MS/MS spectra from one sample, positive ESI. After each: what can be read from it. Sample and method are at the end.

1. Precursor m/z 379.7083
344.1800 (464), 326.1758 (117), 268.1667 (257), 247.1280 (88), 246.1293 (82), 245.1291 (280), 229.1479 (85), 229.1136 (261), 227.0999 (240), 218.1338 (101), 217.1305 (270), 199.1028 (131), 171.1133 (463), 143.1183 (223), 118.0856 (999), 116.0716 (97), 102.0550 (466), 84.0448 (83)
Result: Small ions: 118.0856 C5H12NO2+, 116.0716 C5H10NO2+, 102.0550 C4H8NO2+, 84.0448 C4H6NO+. Formula: undetermined. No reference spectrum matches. RT = 3.2 min

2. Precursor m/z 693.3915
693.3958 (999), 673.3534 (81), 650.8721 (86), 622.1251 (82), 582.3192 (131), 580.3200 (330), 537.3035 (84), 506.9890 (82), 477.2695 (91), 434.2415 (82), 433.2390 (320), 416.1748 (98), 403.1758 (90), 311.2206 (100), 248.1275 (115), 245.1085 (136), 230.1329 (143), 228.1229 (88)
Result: Likely formula C35H54N6O7 ([M+Na]+, ion C35H54N6NaO7+). Another ion of the same compound would help confirm this. (p = 0.88). RT = 3.6 min.
Peak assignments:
  416.1748 C19H27N3NaO6+
  693.3958 precursor

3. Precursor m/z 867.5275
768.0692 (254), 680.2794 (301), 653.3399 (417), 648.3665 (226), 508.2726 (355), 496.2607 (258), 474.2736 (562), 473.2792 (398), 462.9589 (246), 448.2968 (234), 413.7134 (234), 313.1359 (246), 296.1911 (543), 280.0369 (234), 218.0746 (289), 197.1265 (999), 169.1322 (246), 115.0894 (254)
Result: Likely formula C45H70N8O9 ([M+H]+, ion C45H71N8O9+). A better scan would help confirm this. (p = 0.71). RT = 3.9 min.
Peak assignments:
  169.1322 C9H17N2O+
  296.1911 C10H26N5O5+

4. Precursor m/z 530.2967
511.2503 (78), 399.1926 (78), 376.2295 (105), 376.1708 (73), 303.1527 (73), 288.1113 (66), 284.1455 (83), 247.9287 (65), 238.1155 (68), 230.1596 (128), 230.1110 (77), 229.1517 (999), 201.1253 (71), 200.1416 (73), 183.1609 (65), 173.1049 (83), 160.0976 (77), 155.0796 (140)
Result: Tentatively CCC(C)C(NC(=O)C1CCCN1C(=O)CNC(=O)C1CCCN1C(=O)C(N)Cc1ccccc1)C(=O)O or a related isomer (C27H39N5O6, [M+H]+). Likely class: Polypeptides. A better scan would help confirm this. (p = 0.52). RT = 3.3 min.
Peak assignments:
  160.0976 C7H14NO3+
  173.1049 C11H13N2+
  200.1416 C14H18N+
  230.1596 C9H20N5O2+
  303.1527 C13H23N2O6+
  376.1708 C20H26NO6+
Structure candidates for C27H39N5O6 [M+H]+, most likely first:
  CCC(C)C(NC(=O)C1CCCN1C(=O)CNC(=O)C1CCCN1C(=O)C(N)Cc1ccccc1)C(=O)O (0.33)
  CC(C)CC(NC(=O)C1CCCN1C(=O)CNC(=O)C1CCCN1C(=O)C(N)Cc1ccccc1)C(=O)O (in silico) (0.07)
  CCC(C)C(NC(=O)C1CCCN1C(=O)C(Cc1ccccc1)NC(=O)C1CCCN1C(=O)CN)C(=O)O (0.03)
  something else (0.57)

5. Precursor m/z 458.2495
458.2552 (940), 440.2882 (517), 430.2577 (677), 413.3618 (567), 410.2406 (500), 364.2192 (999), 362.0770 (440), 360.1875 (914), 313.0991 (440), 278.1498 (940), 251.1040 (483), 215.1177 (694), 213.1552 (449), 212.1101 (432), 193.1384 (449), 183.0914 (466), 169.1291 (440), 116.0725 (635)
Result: Neutral losses: CO to 430.2577. Formula: undetermined. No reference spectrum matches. RT = 3.0 min

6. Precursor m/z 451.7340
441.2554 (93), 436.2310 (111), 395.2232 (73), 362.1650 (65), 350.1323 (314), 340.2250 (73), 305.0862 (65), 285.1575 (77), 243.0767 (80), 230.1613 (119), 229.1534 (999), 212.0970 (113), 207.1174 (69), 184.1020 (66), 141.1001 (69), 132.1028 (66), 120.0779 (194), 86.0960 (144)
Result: Small ions: 86.0960 C5H12N+. Formula: undetermined. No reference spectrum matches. RT = 3.1 min

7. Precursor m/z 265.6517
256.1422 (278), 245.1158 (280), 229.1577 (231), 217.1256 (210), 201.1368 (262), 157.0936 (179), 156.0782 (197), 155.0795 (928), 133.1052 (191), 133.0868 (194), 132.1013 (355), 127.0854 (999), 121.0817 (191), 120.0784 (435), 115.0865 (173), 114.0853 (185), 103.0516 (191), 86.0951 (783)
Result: Formula: undetermined. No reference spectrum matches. RT = 3.2 min

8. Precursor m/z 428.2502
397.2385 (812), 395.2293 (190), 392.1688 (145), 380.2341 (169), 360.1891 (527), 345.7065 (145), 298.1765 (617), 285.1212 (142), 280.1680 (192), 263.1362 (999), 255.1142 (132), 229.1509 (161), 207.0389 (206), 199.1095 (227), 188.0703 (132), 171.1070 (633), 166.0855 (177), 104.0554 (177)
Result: Neutral losses: C5H8 to 360.1891. Formula: undetermined. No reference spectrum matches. RT = 3.5 min

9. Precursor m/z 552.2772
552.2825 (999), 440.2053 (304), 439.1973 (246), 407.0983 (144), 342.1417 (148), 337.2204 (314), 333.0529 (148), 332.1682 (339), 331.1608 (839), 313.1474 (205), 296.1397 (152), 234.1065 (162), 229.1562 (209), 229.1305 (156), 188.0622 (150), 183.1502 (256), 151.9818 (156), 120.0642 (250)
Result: Likely formula C27H39N5O6 ([M+Na]+, ion C27H39N5NaO6+). A better scan would help confirm this. (p = 0.77). RT = 3.2 min.
Peak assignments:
  120.0642 C4H10NO3+
  183.1502 C10H19N2O+
  552.2825 precursor
Structure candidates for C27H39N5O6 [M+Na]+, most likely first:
  CCC(C)C(NC(=O)C1CCCN1C(=O)C(Cc1ccccc1)NC(=O)C1CCCN1C(=O)CN)C(=O)O (0.35)
  CC(C)CC(NC(=O)C1CCCN1C(=O)C(Cc1ccccc1)NC(=O)C1CCCN1C(=O)CN)C(=O)O (0.08)
  something else (0.57)

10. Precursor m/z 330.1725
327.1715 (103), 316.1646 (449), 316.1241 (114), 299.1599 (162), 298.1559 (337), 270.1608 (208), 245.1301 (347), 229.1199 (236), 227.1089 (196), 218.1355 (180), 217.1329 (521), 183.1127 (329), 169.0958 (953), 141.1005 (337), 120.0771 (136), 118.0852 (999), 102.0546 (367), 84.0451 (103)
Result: Ion formula probably C16H28NO4S+. Much of the strong signal is not assigned to this ion. RT = 3.0 min

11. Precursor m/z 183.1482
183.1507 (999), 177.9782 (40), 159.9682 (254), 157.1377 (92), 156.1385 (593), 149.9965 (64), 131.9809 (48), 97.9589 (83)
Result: Likely formula C10H18N2O ([M+H]+, ion C10H19N2O+). A better scan would help confirm this. (p = 0.86). RT = 3.3 min.
Peak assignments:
  156.1385 C9H18NO+

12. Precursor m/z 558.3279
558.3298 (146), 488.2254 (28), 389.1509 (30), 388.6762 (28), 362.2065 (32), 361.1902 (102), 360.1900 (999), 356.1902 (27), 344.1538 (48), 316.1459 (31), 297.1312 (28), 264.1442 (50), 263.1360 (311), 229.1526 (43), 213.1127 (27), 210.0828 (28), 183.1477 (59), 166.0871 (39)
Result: Ion formula probably C29H44N5O6+. (p = 0.58). RT = 3.1 min.
Peak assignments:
  183.1477 C10H19N2O+
  229.1526 C11H21N2O3+
  344.1538 C13H22N5O6+

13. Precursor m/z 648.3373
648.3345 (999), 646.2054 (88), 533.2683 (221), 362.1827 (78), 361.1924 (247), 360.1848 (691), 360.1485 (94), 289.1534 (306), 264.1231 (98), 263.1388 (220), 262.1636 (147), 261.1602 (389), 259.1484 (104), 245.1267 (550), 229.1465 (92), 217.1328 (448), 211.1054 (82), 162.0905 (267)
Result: Likely formula C35H45N5O7 ([M+H]+, ion C35H46N5O7+). A better scan would help confirm this. (p = 0.75). RT = 3.4 min.
Peak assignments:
  162.0905 C10H12NO+
  217.1328 C13H17N2O+
  245.1267 C14H17N2O2+
  259.1484 C20H19+
  263.1388 C14H19N2O3+
  289.1534 C16H21N2O3+
  360.1485 C13H22N5O7+
  360.1848 C14H26N5O6+
  648.3345 precursor

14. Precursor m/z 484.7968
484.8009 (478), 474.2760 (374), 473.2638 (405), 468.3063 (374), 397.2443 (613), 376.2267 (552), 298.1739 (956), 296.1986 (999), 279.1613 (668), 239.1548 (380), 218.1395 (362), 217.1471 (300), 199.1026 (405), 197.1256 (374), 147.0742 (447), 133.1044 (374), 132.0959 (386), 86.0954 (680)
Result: Small ions: 147.0742 C5H11N2O3+, 86.0954 C5H12N+. Formula: undetermined. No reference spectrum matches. RT = 3.9 min

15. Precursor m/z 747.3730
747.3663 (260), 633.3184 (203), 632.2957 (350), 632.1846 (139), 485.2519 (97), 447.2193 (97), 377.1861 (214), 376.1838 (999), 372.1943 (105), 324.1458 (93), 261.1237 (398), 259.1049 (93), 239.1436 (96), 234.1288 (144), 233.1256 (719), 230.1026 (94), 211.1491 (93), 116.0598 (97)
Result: Likely formula C39H50N6O9 ([M+H]+, ion C39H51N6O9+). A better scan would help confirm this. (p = 0.79). RT = 3.7 min.
Peak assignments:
  632.2957 C35H42N3O8+
  747.3663 precursor

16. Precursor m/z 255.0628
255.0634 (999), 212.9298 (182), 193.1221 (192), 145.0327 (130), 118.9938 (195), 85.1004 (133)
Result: Ion formula C15H11O4+; adduct and structure open. A better scan would help confirm this. RT = 3.5 min

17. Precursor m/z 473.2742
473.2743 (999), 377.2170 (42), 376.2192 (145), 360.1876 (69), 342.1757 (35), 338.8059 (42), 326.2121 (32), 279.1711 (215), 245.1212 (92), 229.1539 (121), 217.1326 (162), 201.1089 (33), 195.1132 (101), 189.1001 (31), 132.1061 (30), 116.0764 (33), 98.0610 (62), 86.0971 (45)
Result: Likely formula C25H36N4O5 ([M+H]+, ion C25H37N4O5+). Likely class: Polypeptides. A better scan would help confirm this. (p = 0.92). RT = 3.2 min.
Peak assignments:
  86.0971 C5H12N+
  98.0610 C5H8NO+
  189.1001 C11H13N2O+
  195.1132 C10H15N2O2+
  217.1326 C13H17N2O+
  229.1539 C11H21N2O3+
  245.1212 C9H17N4O4+
  326.2121 C21H28NO2+
  360.1876 C19H26N3O4+
  376.2192 C20H30N3O4+
  473.2743 precursor
Structure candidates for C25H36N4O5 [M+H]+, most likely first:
  CCC(C)C(NC(=O)C1CCCN1C(=O)C(Cc1ccccc1)NC(=O)C1CCCN1)C(=O)O (in silico) (0.17)
  CC(C)CC(NC(=O)C1CCCN1C(=O)C(Cc1ccccc1)NC(=O)C1CCCN1)C(=O)O (in silico) (0.03)
  something else (0.80)

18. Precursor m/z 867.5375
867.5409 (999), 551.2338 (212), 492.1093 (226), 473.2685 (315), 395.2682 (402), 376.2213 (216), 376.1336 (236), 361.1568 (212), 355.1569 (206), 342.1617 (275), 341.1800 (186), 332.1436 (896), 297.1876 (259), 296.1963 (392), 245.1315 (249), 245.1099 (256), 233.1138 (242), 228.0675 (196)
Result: Likely formula C45H70N8O9 ([M+H]+, ion C45H71N8O9+). A better scan would help confirm this. (p = 0.70). RT = 3.9 min.
Peak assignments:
  296.1963 C15H26N3O3+
  867.5409 precursor

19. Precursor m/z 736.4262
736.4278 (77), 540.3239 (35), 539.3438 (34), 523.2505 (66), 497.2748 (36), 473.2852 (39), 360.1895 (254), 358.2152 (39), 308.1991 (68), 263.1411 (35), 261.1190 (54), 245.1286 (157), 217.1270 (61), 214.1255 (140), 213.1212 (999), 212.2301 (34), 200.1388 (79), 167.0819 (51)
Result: Formula: undetermined. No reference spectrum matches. RT = 3.5 min

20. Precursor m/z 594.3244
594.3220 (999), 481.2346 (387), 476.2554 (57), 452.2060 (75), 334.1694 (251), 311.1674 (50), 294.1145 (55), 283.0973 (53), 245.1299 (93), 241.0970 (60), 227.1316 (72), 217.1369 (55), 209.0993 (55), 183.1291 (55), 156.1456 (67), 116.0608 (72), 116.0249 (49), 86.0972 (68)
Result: Tentatively CC(C)CC(NC(=O)C(Cc1ccccc1)NC(=O)C1CCCN1C(=O)C1CCCN1C(=O)C(N)C(C)C)C(=O)O or a related isomer (C30H45N5O6, [M+Na]+). Another ion of the same compound would help confirm this. (p = 0.51). RT = 3.4 min.
Peak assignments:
  86.0972 C5H12N+
  227.1316 C6H19N4O5+
  594.3220 precursor

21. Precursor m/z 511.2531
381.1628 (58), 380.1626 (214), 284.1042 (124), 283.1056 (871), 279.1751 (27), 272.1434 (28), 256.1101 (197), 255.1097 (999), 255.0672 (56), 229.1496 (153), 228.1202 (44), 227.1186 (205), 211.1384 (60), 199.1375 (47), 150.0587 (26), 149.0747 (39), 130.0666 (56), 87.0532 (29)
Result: Ion formula probably C27H35N4O6+. (p = 0.64). RT = 3.9 min.
Peak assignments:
  211.1384 C6H19N4O4+
  227.1186 C14H15N2O+
  284.1042 C15H14N3O3+

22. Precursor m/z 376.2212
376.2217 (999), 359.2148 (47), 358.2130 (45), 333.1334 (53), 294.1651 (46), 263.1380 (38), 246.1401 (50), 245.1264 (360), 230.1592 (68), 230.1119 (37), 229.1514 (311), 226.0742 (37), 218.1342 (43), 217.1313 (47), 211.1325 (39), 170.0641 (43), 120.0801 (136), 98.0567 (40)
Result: Likely formula C20H29N3O4 ([M+H]+, ion C20H30N3O4+). (p = 0.84). RT = 3.0 min.
Peak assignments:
  120.0801 C8H10N+
  211.1325 C12H19O3+
  217.1313 C13H17N2O+
  229.1514 C11H21N2O3+
  230.1119 C9H16N3O4+
  245.1264 C14H17N2O2+
  263.1380 C14H19N2O3+
  358.2130 C20H28N3O3+
  376.2217 precursor
Structure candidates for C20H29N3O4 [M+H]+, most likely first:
  Phe-Pro-Ile, CCC(C)C(NC(=O)C1CCCN1C(=O)C(N)Cc1ccccc1)C(=O)O (0.38)
  COC(=O)C(NC(=O)C1CCCN1C(=O)C(N)Cc1ccccc1)C(C)C (in silico) (0.03)
  something else (0.59)

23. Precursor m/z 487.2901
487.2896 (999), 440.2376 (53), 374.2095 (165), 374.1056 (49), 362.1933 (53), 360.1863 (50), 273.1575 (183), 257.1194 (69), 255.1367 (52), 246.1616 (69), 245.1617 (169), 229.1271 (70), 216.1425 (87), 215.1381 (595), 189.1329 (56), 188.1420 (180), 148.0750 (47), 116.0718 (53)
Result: Likely formula C26H38N4O5 ([M+H]+, ion C26H39N4O5+). A better scan would help confirm this. (p = 0.73). RT = 3.7 min.
Peak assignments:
  116.0718 C5H10NO2+
  148.0750 C9H10NO+
  188.1420 C13H18N+
  189.1329 C7H17N4O2+
  215.1381 C10H19N2O3+
  229.1271 C9H17N4O3+
  246.1616 C14H20N3O+
  255.1367 C17H19O2+
  360.1863 C19H26N3O4+
  362.1933 C20H28NO5+
  487.2896 precursor

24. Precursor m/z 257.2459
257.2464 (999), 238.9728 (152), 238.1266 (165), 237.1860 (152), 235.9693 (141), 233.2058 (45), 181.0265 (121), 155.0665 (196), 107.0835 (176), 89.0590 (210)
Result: Ion formula probably C16H33O2+. RT = 3.6 min

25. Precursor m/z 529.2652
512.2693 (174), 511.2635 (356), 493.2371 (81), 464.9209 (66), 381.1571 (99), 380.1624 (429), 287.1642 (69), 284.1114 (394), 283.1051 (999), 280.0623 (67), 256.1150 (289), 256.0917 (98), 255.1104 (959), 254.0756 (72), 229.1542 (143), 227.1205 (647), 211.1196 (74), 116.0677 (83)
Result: Ion formula probably C27H37N4O7+. Another ion of the same compound would help confirm this. (p = 0.54). RT = 3.9 min.
Peak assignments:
  227.1205 C7H19N2O6+
  229.1542 C11H21N2O3+
  254.0756 C10H12N3O5+
  256.0917 C10H14N3O5+
  287.1642 C18H23O3+
  493.2371 C27H33N4O5+

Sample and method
Source: Staphylococcus aureus
MS platform: maXis
Study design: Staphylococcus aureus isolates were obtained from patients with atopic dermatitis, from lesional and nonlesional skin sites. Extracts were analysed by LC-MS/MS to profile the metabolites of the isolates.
Material: bacterial isolate extract
Extract: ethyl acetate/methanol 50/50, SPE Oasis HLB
Clinical group: atopic dermatitis
Project: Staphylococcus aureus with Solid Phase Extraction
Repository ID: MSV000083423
